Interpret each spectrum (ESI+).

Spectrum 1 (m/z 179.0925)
95.060/0.06 [C5H7N2+ loss of C3H4N2O] 119.084/0.01 123.043/0.01 133.064/0.02 133.101/0.02 137.060/0.02 137.081/1.00 [C6H9N4+ loss of C2H2O] 151.038/0.02 151.075/0.03 151.111/0.01 161.059/0.03 161.081/0.02 161.095/0.02 179.091/0.39 [precursor]
Call: C8H11N4O+; most likely C8H10N4O as [M+H]+. No structure assigned. tR 1 s.

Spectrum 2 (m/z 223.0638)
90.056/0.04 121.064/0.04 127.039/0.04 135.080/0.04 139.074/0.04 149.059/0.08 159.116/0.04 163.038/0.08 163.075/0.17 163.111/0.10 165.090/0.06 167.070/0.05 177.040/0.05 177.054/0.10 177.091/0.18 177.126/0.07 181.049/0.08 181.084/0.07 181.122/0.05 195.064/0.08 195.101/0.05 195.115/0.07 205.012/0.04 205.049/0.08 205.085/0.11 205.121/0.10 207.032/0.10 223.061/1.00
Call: Likely calcium adduct ion: CaC10H15O3+. tR 8 s.

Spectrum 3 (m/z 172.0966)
55.048/0.02 72.034/0.03 74.996/0.03 83.049/0.32 [C5H7O+ loss of C3H7NO2] 89.943/0.02 93.901/0.02 96.874/0.03 104.074/0.02 126.112/0.03 127.075/0.21 [C7H11O2+ loss of CH3NO] 128.071/0.09 [C6H10NO2+ loss of C2H4O] 130.828/0.03 140.054/0.03 144.101/0.13 [C7H14NO2+ loss of CO] 157.065/0.03 172.097/1.00 [precursor]
Call: Tentative composition C8H14NO3+. This spectrum alone may not be enough to confirm it. tR 9 s.
Structure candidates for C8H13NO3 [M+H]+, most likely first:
1,4-dioxa-8-azaspiro[4.5]decane-8-carbaldehyde, O=CN1CCC2(CC1)OCCO2 (0.25)
1,4-dioxa-9-azaspiro[4.5]decane-9-carbaldehyde, O=CN1CCCC2(C1)OCCO2 (0.05)
other (0.70)

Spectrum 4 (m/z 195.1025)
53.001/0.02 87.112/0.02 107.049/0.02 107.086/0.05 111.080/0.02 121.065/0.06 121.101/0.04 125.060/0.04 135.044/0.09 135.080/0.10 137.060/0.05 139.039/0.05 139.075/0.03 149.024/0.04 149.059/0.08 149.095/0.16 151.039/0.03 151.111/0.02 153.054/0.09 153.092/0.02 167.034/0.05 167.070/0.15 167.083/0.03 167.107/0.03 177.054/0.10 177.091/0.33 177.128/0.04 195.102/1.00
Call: Neutral losses: H2O to 177.091, C2H4 to 167.070, CH2O2 to 149.095, C2H4O2 to 135.080. Fragments with one fitting formula: 167.070 C9H11O3+, 153.054 C8H9O3+, 151.111 C10H15O+, 149.095 C10H13O+, 139.075 C8H11O2+, 137.060 C8H9O2+, 135.080 C9H11O+, 111.080 C7H11O+, 107.049 C7H7O+. tR 22 s.

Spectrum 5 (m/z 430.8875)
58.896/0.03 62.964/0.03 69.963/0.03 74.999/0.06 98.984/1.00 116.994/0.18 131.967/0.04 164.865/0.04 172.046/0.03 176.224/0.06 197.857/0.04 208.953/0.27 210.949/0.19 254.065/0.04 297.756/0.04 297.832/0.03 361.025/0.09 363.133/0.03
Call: Likely inorganic or metal-containing ion. tR 28 s.

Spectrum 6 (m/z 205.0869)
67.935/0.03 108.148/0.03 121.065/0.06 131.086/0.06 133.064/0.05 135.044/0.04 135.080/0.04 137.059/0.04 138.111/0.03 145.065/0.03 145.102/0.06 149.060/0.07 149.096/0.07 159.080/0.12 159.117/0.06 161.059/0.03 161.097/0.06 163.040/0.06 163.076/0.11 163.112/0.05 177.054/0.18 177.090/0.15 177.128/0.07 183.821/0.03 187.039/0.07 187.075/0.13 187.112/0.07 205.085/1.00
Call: Neutral losses: H2O to 187.075, CO to 177.090, C2H4 to 177.054, CH2O2 to 159.080. Fragments with one fitting formula: 135.080 C9H11O+, 121.065 C8H9O+. tR 33 s.

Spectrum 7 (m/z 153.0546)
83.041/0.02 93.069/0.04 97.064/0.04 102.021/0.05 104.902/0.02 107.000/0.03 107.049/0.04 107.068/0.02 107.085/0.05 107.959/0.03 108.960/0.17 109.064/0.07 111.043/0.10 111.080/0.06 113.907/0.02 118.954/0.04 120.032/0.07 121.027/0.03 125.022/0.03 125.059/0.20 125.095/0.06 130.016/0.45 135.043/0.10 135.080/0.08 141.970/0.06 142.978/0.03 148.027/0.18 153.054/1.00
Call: C8H9O3+; most likely C8H8O3 as [M+H]+. No structure assigned. tR 35 s.

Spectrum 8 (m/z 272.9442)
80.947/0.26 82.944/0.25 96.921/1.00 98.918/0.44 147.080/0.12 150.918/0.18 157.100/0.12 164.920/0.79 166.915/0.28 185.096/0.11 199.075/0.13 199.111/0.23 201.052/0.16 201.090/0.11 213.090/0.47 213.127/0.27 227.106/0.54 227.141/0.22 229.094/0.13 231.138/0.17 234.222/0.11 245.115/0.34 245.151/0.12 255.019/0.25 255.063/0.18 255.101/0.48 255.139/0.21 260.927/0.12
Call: Likely inorganic or metal-containing ion. A better scan would help confirm this. tR 36 s.

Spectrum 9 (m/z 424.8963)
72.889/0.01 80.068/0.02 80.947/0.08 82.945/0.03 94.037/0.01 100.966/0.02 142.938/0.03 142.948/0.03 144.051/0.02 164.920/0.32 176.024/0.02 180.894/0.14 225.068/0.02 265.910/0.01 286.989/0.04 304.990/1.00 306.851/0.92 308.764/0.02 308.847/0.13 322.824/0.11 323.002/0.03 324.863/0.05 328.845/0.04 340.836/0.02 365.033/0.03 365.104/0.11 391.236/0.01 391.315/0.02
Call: Likely inorganic or metal-containing ion. tR 36 s.

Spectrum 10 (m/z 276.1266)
85.028/1.00 [C4H5O2+] 115.021/0.33 [C5H7OS+] 217.052/0.44 [C9H13O4S+ loss of C3H9N]
Call: Tentative composition C12H22NO4S+. tR 40 s.

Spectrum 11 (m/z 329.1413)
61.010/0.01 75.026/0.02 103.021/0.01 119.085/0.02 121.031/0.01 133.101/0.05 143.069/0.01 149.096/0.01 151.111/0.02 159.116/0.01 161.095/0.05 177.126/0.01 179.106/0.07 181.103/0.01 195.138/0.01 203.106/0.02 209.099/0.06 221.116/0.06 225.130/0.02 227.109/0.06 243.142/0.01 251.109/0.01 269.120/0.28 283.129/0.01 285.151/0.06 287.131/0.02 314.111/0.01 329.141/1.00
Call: Neutral losses: CO2 to 285.151, C2H4O2 to 269.120. Ranked ion formulas (unconfirmed): C16H25O5S+ 0.81. The first would be C16H24O5S as [M+H]+. If C16H25O5S+: main product ions: 287.131 C14H23O4S+, 285.151 C15H25O3S+, 269.120 C14H21O3S+, 227.109 C12H19O2S+, 225.130 C13H21OS+, 221.116 C13H17O3+, 209.099 C12H17OS+, 203.106 C13H15O2+, 195.138 C12H19O2+, 181.103 C11H17S+, 179.106 C11H15O2+, 177.126 C12H17O+, 161.095 C11H13O+, 151.111 C10H15O+, 143.069 C7H11O3+, 133.101 C10H13+, 119.085 C9H11+, 75.026 C3H7S+, 61.010 C2H5S+. tR 41 s.

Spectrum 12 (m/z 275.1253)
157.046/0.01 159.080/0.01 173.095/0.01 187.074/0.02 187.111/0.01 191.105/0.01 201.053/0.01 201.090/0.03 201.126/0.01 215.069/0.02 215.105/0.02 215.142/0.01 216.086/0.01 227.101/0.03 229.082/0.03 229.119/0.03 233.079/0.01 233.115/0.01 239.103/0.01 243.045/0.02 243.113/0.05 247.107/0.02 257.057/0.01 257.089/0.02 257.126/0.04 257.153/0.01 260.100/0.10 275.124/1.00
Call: Tentative composition C14H20NaO4+. tR 45 s.

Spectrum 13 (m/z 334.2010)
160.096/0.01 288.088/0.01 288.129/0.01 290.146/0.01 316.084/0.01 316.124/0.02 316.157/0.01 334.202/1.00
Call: C19H28NO4+; most likely C19H27NO4 as [M+H]+. No structure assigned. tR 46 s.

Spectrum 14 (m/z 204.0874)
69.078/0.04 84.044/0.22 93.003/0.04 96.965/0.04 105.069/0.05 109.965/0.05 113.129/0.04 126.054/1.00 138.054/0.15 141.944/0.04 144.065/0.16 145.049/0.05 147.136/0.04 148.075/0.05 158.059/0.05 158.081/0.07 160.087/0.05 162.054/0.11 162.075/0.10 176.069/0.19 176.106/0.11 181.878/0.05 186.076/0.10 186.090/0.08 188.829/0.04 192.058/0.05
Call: Neutral losses: H2O to 186.076, C2H2O to 162.075, C2H4O2 to 144.065. Fragments with one fitting formula: 162.075 C6H12NO4+, 158.081 C7H12NO3+, 144.065 C6H10NO3+, 138.054 C7H8NO2+, 126.054 C6H8NO2+, 84.044 C4H6NO+. tR 47 s.

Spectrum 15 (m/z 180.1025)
68.886/0.01 71.036/0.01 72.885/0.01 84.884/0.01 85.911/0.01 98.048/0.01 109.064/0.01 [C7H9O+ loss of C3H5NO] 110.060/0.01 [C6H8NO+ loss of C4H6O] 120.080/0.03 [C8H10N+ loss of C2H4O2] 121.065/0.01 [C8H9O+ loss of C2H5NO] 122.060/0.01 [C7H8NO+ loss of C3H6O] 124.076/0.01 [C7H10NO+ loss of C3H4O] 134.060/0.02 [C8H8NO+ loss of C2H6O] 134.096/0.01 [C9H12N+ loss of CH2O2] 135.044/0.01 [C8H7O2+ loss of C2H7N] 136.075/0.01 [C8H10NO+ loss of C2H4O] 138.054/0.01 [C7H8NO2+ loss of C3H6] 138.091/0.02 [C8H12NO+ loss of C2H2O] 148.076/0.03 [C9H10NO+ loss of CH4O] 152.034/0.02 152.070/0.04 [C8H10NO2+ loss of C2H4] 152.107/0.02 [C9H14NO+ loss of CO] 157.018/0.02 162.054/0.04 162.090/0.03 [C10H12NO+ loss of H2O] 165.070/0.01 170.973/0.01 180.101/1.00 [precursor]
Call: C10H14NO2+; most likely C10H13NO2 as [M+H]+. No structure assigned. tR 47 s.

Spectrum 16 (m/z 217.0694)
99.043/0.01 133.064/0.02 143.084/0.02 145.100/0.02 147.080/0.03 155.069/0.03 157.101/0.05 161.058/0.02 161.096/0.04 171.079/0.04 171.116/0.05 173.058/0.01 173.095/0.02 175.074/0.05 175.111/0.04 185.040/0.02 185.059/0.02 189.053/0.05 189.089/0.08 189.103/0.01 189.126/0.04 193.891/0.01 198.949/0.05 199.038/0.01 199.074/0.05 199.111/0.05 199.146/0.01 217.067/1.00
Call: Fragments with one fitting formula: 157.101 C12H13+, 145.100 C11H13+, 99.043 C5H7O2+. tR 51 s.

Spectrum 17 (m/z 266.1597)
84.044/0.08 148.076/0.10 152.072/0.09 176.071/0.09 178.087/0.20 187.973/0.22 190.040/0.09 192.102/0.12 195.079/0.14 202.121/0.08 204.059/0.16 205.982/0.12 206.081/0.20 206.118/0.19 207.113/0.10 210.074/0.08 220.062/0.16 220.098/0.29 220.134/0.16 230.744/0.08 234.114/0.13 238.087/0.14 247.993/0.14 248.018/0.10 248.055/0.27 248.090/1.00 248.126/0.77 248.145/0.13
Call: Tentative composition C11H24NO6+. This spectrum alone may not be enough to confirm it. tR 54 s.

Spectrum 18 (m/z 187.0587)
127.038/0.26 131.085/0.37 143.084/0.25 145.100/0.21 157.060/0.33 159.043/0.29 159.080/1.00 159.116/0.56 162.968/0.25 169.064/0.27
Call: Neutral losses: C2H4O2 to 127.038. Fragments with one fitting formula: 157.060 C6H9N2O3+. tR 56 s.

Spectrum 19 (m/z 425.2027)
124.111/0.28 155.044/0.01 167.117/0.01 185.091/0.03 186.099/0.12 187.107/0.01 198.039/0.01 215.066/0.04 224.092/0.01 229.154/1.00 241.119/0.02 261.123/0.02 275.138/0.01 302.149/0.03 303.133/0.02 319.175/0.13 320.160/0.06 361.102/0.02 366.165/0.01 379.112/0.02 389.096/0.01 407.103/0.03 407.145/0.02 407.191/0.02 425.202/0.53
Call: Fragments with one fitting formula: 124.111 C8H14N+. Ranked ion formulas (unconfirmed): C19H29N4O7+ 0.34. tR 57 s.

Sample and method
Source given for the study: environmental samples
Instrument: LTQ Orbitrap Elite
Method: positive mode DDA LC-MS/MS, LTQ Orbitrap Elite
Material: seawater dissolved organic matter
Setting: coastal pier, diel sampling
Extract: PPL solid-phase extraction
Project: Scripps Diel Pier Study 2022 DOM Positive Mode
